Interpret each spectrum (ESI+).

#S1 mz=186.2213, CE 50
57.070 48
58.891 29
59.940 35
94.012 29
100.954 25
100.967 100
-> Composition C12H28N+; not identified further. Much of the strong signal is not assigned to this ion. The spectrum may be mixed. Observed at 162 s.

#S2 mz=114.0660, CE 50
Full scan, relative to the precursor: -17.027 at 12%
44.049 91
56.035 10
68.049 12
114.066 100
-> Ion C4H8N3O+, likely [M+H]+ of C4H7N3O; structure open. Confidence 0.84. Observed at 162 s.
Fragment ions: m/z 44.049 C2H6N+; m/z 114.066 C4H8N3O+ (precursor)
Candidates for C4H7N3O [M+H]+, with the chance of each: Creatinine, CN1CC(=O)NC1=N, p=0.37; not listed, p=0.63

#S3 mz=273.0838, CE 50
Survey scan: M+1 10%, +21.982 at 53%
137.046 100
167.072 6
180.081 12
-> Tentative composition C10H9N8O2+. Confidence 0.89. Observed at 163 s.
Fragment ions: m/z 137.046 C5H5N4O+

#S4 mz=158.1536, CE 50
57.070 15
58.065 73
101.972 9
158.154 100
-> Ion C9H20NO+, likely [M+H]+ of C9H19NO; structure open. Confidence 0.80. Observed at 163 s.
Fragment ions: m/z 57.070 C4H9+; m/z 58.065 C3H8N+; m/z 158.154 C9H20NO+ (precursor)
Candidates for C9H19NO [M+H]+, with the chance of each: 2,2,6,6-Tetramethyl-4-piperidinol, CC1(C)CC(O)CC(C)(C)N1, p=0.47; not listed, p=0.53

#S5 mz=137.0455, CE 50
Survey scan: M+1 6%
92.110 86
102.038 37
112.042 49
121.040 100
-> Composition C5H5N4O+; not identified further. This scan alone may not settle the call. Much of the strong signal is not assigned to this ion. Observed at 163 s.

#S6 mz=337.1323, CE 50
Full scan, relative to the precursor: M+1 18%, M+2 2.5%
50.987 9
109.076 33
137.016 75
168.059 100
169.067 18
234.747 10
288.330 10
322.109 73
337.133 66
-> Tentative composition C15H21N4O3S+. Confidence 0.69. Observed at 164 s.
Fragment ions: m/z 109.076 C6H9N2+; m/z 137.016 C6H5N2S+; m/z 168.059 C7H10N3S+; m/z 169.067 C7H11N3S+•; m/z 322.109 C14H18N4O3S+•; m/z 337.133 C15H21N4O3S+ (precursor)

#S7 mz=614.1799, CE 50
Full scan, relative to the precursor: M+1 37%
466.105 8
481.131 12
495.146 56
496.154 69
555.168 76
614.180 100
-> Formula candidates: C37H28NO8+ (score 0.48, explains 100%). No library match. Observed at 164 s.

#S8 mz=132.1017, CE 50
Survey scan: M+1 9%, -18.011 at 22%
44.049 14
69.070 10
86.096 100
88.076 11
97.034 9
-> Ion C6H14NO2+, likely [M+H]+ of C6H13NO2; structure open. Likely class: Carboxylic acids and derivatives. Confidence 0.84. Observed at 164 s.
Fragment ions: m/z 44.049 C2H6N+; m/z 69.070 C5H9+; m/z 86.096 C5H12N+; m/z 88.076 C4H10NO+
Candidates for C6H13NO2 [M+H]+, with the chance of each: Leucine, CC(C)CC(N)C(=O)O, p=0.34; Isoleucine, CCC(C)C(N)C(=O)O, p=0.05; not listed, p=0.61

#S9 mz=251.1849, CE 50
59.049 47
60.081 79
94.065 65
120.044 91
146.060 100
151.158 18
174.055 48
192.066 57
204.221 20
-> Composition C12H27O5+; not identified further. This scan alone may not settle the call. Much of the strong signal is not assigned to this ion. The spectrum may be mixed. Observed at 164 s.

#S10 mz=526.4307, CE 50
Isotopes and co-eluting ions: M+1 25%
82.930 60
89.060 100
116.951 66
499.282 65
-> Tentative composition C27H60NO8+. This scan alone may not settle the call. Much of the strong signal is not assigned to this ion. Observed at 164 s.

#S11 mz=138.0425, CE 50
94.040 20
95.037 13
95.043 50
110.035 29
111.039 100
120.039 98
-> No formula scored well. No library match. The spectrum may be mixed. Observed at 164 s.

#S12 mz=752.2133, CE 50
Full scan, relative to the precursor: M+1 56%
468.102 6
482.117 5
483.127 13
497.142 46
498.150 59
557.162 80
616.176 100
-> Formula candidates: C32H38N3O18+ (score 0.69, explains 100%). The first would be C32H37N3O18 as [M+H]+. Assuming C32H38N3O18+: fragments: 616.176 C28H30N3O13+, 557.162 C23H29N2O14+, 498.150 C24H24N3O9+. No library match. Observed at 164 s.

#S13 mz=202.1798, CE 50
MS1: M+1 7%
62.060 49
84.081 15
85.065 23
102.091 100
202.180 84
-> [M+H]+ of C11H23NO2; best candidate, uncertain: 4-Hydroxy-1-(2-hydroxyethyl)-2,2,6,6-tetramethylpiperidine, CC1(C)CC(O)CC(C)(C)N1CCO. Confidence 0.67. Observed at 165 s.
Fragment ions: m/z 62.060 C2H8NO+; m/z 84.081 C5H10N+; m/z 85.065 C5H9O+; m/z 102.091 C5H12NO+; m/z 202.180 C11H24NO2+ (precursor)
Candidates for C11H23NO2 [M+H]+, with the chance of each: 4-Hydroxy-1-(2-hydroxyethyl)-2,2,6,6-tetramethylpiperidine, CC1(C)CC(O)CC(C)(C)N1CCO, p=0.67; 1-(2-hydroxyethyl)-2,2,5,6-tetramethylpiperidin-4-ol, CC1C(O)CC(C)(C)N(CCO)C1C, p=0.04; not listed, p=0.29

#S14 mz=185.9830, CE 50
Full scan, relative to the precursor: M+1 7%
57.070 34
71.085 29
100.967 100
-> Likely inorganic or metal-containing ion. This scan alone may not settle the call. Confidence 0.78. Observed at 165 s.

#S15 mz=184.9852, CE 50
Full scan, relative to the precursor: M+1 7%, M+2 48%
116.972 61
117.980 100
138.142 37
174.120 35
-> Likely inorganic or metal-containing ion. This scan alone may not settle the call. Confidence 0.78. Observed at 165 s.

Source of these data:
Species: Homo sapiens (uninfected)
Acquired on: Thermo Orbitrap Exploris 240
Sample: health: uninfected; material: red blood cells; dose: 41 µM; time: 8 h; chromatography: HILIC; Atlantis Premier BEH Z-HILIC (100 x 2.1mm, 1.7um)
Data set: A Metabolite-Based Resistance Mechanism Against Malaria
